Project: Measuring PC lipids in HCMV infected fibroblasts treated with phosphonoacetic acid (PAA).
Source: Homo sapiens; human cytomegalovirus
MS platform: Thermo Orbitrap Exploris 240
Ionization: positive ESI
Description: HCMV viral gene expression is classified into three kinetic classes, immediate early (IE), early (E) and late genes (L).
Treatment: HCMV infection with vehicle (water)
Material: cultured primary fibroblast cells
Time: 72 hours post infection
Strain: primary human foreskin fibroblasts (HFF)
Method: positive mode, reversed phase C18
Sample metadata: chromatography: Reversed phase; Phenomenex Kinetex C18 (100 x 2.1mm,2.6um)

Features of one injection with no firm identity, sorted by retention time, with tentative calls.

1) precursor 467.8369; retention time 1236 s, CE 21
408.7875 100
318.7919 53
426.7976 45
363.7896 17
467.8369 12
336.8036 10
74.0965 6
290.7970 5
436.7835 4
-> Reads as inorganic or metal-containing ion. Estimated probability 0.80. The spectrum may be mixed.

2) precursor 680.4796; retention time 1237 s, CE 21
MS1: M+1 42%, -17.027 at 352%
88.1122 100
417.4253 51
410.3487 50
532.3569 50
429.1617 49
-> Ion formula C42H67NO4P+; adduct and structure open. Another ion of the same compound would help confirm this.

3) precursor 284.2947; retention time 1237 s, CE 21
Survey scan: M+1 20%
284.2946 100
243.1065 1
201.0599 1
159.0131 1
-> Best ion formula, uncertain: C18H38NO+. May be an in-source fragment.

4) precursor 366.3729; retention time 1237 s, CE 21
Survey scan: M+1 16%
366.3728 100 C24H48NO+ precursor
284.2946 8 C18H38NO+
203.0854 5
98.0524 1
178.7990 1
-> Best ion formula, uncertain: C24H48NO+. Estimated probability 0.83.

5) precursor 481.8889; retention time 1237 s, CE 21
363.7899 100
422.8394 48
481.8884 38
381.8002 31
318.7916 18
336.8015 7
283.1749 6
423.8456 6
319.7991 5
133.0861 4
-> Reads as inorganic or metal-containing ion. Estimated probability 0.80.

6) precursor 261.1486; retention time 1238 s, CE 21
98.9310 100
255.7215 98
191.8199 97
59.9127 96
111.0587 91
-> Ion formula C16H21O3+; adduct and structure open. Another ion of the same compound would help confirm this. Much of the strong signal is not assigned to this ion.

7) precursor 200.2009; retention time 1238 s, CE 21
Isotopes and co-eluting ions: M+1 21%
200.2009 100 C12H26NO+ precursor
140.1434 32 C9H18N+
-> C12H26NO+; most likely C12H25NO as [M+H]+. No structure assigned. Estimated probability 0.76.

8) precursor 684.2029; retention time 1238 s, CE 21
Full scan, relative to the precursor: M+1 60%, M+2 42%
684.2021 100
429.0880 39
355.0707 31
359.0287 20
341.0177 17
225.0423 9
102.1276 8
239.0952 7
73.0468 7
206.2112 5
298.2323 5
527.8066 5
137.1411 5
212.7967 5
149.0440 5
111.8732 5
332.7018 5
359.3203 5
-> Reads as siloxane background ion. Estimated probability 0.95.

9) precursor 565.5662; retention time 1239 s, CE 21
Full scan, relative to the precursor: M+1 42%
565.5662 100 C36H73N2O2+ precursor
310.3103 25 C20H40NO+
299.3056 23 C18H39N2O+
327.3371 21 C20H43N2O+
282.2787 20 C18H36NO+
281.2952 16 C18H37N2+
309.3267 13 C20H41N2+
232.1800 3
368.4038 3
274.7721 3
385.4710 3
-> Likely N-[2-(hexadecanoylamino)ethyl]octadecanamide, CCCCCCCCCCCCCCCCCC(=O)NCCNC(=O)CCCCCCCCCCCCCCC or a close isomer (C36H72N2O2, [M+H]+). Estimated probability 0.72.
Structure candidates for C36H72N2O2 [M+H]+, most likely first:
N-[2-(hexadecanoylamino)ethyl]octadecanamide, CCCCCCCCCCCCCCCCCC(=O)NCCNC(=O)CCCCCCCCCCCCCCC 0.72
something else 0.28

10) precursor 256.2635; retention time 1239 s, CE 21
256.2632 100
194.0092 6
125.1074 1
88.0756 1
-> Ion formula C16H34NO+; adduct and structure open. May be an in-source fragment. The spectrum may be mixed.

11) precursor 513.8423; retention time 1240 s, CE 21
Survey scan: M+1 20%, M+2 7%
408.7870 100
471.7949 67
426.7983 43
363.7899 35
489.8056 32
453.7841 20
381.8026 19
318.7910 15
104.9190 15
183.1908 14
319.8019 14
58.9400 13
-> Reads as inorganic or metal-containing ion. Estimated probability 0.80.

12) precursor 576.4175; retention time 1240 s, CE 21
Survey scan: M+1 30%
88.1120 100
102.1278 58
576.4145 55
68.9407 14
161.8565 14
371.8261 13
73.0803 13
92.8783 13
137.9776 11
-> No confident formula. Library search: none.

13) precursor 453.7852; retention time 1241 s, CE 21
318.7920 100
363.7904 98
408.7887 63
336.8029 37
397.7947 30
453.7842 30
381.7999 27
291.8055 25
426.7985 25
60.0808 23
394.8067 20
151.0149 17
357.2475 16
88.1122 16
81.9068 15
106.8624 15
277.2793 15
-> Reads as inorganic or metal-containing ion. Estimated probability 0.80. The spectrum may be mixed.

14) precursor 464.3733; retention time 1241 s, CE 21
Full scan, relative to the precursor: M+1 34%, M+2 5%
74.0964 100 C4H12N+
464.3724 7 C28H50NO4+ precursor
-> Best ion formula, uncertain: C28H50NO4+. Estimated probability 0.71.

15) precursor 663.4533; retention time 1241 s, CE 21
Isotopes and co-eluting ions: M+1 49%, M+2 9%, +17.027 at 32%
663.4532 100 C42H64O4P+ precursor
551.3280 61 C34H48O4P+
495.2652 54 C30H40O4P+
607.3910 49 C38H56O4P+
439.2030 6 C26H32O4P+
-> Likely Tris(2,4-di-tert-butylphenyl)phosphate, CC(C)(C)c1ccc(OP(=O)(Oc2ccc(C(C)(C)C)cc2C(C)(C)C)Oc2ccc(C(C)(C)C)cc2C(C)(C)C)c(C(C)(C)C)c1 (C42H63O4P, [M+H]+). Class: Organic phosphoric acids and derivatives. Estimated probability 0.81.
Structure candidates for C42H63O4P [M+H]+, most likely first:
Tris(2,4-di-tert-butylphenyl)phosphate, CC(C)(C)c1ccc(OP(=O)(Oc2ccc(C(C)(C)C)cc2C(C)(C)C)Oc2ccc(C(C)(C)C)cc2C(C)(C)C)c(C(C)(C)C)c1 0.81
something else 0.19

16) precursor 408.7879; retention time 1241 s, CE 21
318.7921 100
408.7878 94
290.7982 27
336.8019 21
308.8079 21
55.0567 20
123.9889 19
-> Reads as inorganic or metal-containing ion. Estimated probability 0.80.

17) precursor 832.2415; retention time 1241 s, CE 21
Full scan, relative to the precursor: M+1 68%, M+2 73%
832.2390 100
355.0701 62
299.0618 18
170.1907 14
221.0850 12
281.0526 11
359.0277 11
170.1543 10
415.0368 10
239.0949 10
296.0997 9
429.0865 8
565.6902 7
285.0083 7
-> No confident formula. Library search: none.

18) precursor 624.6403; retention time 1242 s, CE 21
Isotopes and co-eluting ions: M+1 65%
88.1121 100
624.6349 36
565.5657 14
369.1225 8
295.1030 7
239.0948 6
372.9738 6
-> Neutral losses: C3H9N to 565.5657. Tentative formulas, best first: C39H82N3O2+, score 0.16. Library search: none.

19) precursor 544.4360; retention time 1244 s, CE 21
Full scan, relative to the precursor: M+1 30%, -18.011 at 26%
203.0864 100 C16H11+
227.0835 37
78.0609 23
155.1978 21
213.1923 19
-> Best ion formula, uncertain: C34H58NO4+. Estimated probability 0.54.
Structure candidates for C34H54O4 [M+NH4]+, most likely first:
Betulin diacetate, C=C(C)C1CCC2(COC(C)=O)CCC3(C)C(CCC4C5(C)CCC(OC(C)=O)C(C)(C)C5CCC43C)C12 0.30
something else 0.70

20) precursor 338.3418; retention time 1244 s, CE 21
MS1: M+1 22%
338.3416 100 C22H44NO+ precursor
256.2633 8 C16H34NO+
321.3152 2 C22H41O+
303.3045 1 C22H39+
83.0857 1 C6H11+
57.0699 1 C4H9+
234.1995 1
-> C22H44NO+; most likely C22H43NO as [M+H]+. No structure assigned. Estimated probability 0.75.
Structure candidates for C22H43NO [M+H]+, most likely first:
N-cyclohexylhexadecanamide, CCCCCCCCCCCCCCCC(=O)NC1CCCCC1 0.11
something else 0.89

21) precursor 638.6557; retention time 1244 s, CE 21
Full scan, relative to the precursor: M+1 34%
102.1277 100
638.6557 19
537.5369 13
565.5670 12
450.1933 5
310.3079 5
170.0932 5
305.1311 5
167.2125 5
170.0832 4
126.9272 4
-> Tentative formulas, best first: C40H84N3O2+, score 0.10. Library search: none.

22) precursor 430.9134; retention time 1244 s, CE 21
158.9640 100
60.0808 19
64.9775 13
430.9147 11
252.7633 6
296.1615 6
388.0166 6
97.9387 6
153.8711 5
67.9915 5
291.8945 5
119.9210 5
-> Reads as inorganic or metal-containing ion. This scan alone may not settle the call. Estimated probability 0.78.
